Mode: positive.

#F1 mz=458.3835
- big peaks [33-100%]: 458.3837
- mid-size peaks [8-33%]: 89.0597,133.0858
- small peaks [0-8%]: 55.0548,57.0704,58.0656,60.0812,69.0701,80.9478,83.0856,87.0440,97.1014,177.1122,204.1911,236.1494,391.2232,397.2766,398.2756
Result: Ion formula C26H52NO5+; adduct and structure open. A better scan would help confirm this. Retention 275 s.
Annotated peaks: m/z 55.0548 C4H7+ | m/z 57.0704 C4H9+ | m/z 58.0656 C3H8N+ | m/z 60.0812 C3H10N+ | m/z 69.0701 C5H9+ | m/z 83.0856 C6H11+ | m/z 87.0440 C4H7O2+ | m/z 97.1014 C7H13+ | m/z 236.1494 C10H22NO5+ | m/z 458.3837 precursor

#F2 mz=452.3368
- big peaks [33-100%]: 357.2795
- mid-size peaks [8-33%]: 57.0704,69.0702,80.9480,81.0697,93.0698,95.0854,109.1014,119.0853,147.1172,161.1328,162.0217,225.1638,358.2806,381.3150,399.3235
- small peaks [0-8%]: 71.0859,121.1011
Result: [M+NH4]+ of C26H42O5; a weak lead is CC(=O)OC1CC2CC(O)CCC2(C)C2CCC3(C)C(C(C)CCC(=O)O)CCC3C12 or something close to it. Retention 276 s.
Annotated peaks: m/z 57.0704 C4H9+ | m/z 69.0702 C5H9+ | m/z 71.0859 C5H11+ | m/z 81.0697 C6H9+ | m/z 93.0698 C7H9+ | m/z 95.0854 C7H11+ | m/z 109.1014 C8H13+ | m/z 119.0853 C9H11+ | m/z 121.1011 C9H13+ | m/z 147.1172 C11H15+ | m/z 161.1328 C12H17+ | m/z 225.1638 C17H21+ | m/z 357.2795 C24H37O2+ (C2H9NO3 lost)
Chance of each structure for C26H42O5 [M+NH4]+: CC(=O)OC1CC2C(CCC3CC(O)CCC32C)C2CCC(C(C)CCC(=O)O)C12C 15% | CC(=O)OC1CC2CC(O)CCC2(C)C2CCC3(C)C(C(C)CCC(=O)O)CCC3C12 14% | CC(=O)OC1CCC2(C)C(C1)CC(O)C1C2CCC2(C)C(C(C)CCC(=O)O)CCC12 5% | CC(=O)OC1CCC2(C)C(CCC3C2CC(O)C2(C)C(C(C)CCC(=O)O)CCC32)C1 5% | CC(=O)OC1CCC2(C)C3CCC4(C)C(C(C)CCC(=O)O)CCC4C3CCC2(O)C1 4% | not listed 57%

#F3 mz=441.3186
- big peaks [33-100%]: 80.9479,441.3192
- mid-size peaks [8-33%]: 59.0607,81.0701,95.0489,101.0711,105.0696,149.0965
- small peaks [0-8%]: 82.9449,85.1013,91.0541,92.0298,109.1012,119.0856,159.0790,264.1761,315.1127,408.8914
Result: Tentative composition C25H45O6+. A better scan would help confirm this. Retention 281 s.

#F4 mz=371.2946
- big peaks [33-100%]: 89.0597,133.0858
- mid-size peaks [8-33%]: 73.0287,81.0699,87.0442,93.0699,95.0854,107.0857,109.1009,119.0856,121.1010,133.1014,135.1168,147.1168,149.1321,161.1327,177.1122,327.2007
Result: Ion C25H39O2+, likely [M+H-2H2O]+ of C25H42O4; structure open. Likely class: Steroids and steroid derivatives. Retention 281 s.
Annotated peaks: m/z 73.0287 C3H5O2+ | m/z 81.0699 C6H9+ | m/z 87.0442 C4H7O2+ | m/z 93.0699 C7H9+ | m/z 95.0854 C7H11+ | m/z 107.0857 C8H11+ | m/z 109.1009 C8H13+ | m/z 119.0856 C9H11+ | m/z 121.1010 C9H13+ | m/z 133.1014 C10H13+ | m/z 135.1168 C10H15+ | m/z 147.1168 C11H15+ | m/z 149.1321 C11H17+ | m/z 161.1327 C12H17+

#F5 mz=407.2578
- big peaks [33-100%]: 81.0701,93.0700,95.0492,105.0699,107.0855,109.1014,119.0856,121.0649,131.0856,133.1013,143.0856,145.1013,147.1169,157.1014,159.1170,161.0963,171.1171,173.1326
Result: Tentative composition C27H35O3+. Retention 291 s.
Annotated peaks: m/z 81.0701 C6H9+ | m/z 93.0700 C7H9+ | m/z 95.0492 C6H7O+ | m/z 105.0699 C8H9+ | m/z 107.0855 C8H11+ | m/z 109.1014 C8H13+ | m/z 119.0856 C9H11+ | m/z 121.0649 C8H9O+ | m/z 131.0856 C10H11+ | m/z 133.1013 C10H13+ | m/z 143.0856 C11H11+ | m/z 145.1013 C11H13+ | m/z 147.1169 C11H15+ | m/z 157.1014 C12H13+ | m/z 159.1170 C12H15+ | m/z 161.0963 C11H13O+ | m/z 171.1171 C13H15+ | m/z 173.1326 C13H17+

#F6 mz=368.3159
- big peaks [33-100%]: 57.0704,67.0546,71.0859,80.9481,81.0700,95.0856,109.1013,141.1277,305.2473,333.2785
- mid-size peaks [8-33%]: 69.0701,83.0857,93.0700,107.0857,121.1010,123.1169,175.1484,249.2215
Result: Tentative composition C22H42NO3+. Retention 294 s.
Annotated peaks: m/z 57.0704 C4H9+ | m/z 67.0546 C5H7+ | m/z 69.0701 C5H9+ | m/z 71.0859 C5H11+ | m/z 81.0700 C6H9+ | m/z 83.0857 C6H11+ | m/z 93.0700 C7H9+ | m/z 95.0856 C7H11+ | m/z 107.0857 C8H11+ | m/z 109.1013 C8H13+ | m/z 121.1010 C9H13+ | m/z 123.1169 C9H15+ | m/z 141.1277 C9H17O+ | m/z 175.1484 C13H19+ | m/z 249.2215 C17H29O+ | m/z 305.2473 C20H33O2+ (C2H9NO lost) | m/z 333.2785 C22H37O2+ (H2O + NH3 lost)

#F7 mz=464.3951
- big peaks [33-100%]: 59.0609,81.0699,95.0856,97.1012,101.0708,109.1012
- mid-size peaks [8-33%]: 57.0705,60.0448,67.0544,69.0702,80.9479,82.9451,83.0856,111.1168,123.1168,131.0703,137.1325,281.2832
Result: By mass alone: 137.1325 C10H17+, 131.0703 C6H11O3+, 123.1168 C9H15+, 111.1168 C8H15+, 109.1012 C8H13+, 101.0708 C4H9N2O+, 97.1012 C7H13+, 95.0856 C7H11+, 83.0856 C6H11+, 81.0699 C6H9+, 69.0702 C5H9+, 67.0544 C5H7+, 60.0448 C2H6NO+, 59.0609 C2H7N2+, 57.0705 C4H9+. Ranked ion formulas (unconfirmed): C26H50N5O2+ (score 0.22, explains 84%). Retention 308 s.

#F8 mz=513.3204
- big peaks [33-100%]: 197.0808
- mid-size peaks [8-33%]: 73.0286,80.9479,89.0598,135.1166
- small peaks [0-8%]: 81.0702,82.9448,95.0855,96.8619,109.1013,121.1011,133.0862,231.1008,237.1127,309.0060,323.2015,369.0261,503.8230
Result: Ion C31H45O6+, likely [M+H]+ of C31H44O6; structure open. Retention 327 s.
Annotated peaks: m/z 73.0286 C3H5O2+ | m/z 81.0702 C6H9+ | m/z 109.1013 C8H13+ | m/z 121.1011 C9H13+ | m/z 135.1166 C10H15+ | m/z 197.0808 C10H13O4+ | m/z 237.1127 C13H17O4+ | m/z 323.2015 C22H27O2+

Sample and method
Source given for the study: environmental samples
Instrument: Q Exactive
Preparation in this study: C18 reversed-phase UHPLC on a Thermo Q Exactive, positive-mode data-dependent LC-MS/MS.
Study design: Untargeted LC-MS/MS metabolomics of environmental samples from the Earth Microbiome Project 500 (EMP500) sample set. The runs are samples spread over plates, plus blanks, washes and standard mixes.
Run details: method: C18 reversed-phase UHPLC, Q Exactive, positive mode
Project: EMP 500 Metabolomics
Keywords: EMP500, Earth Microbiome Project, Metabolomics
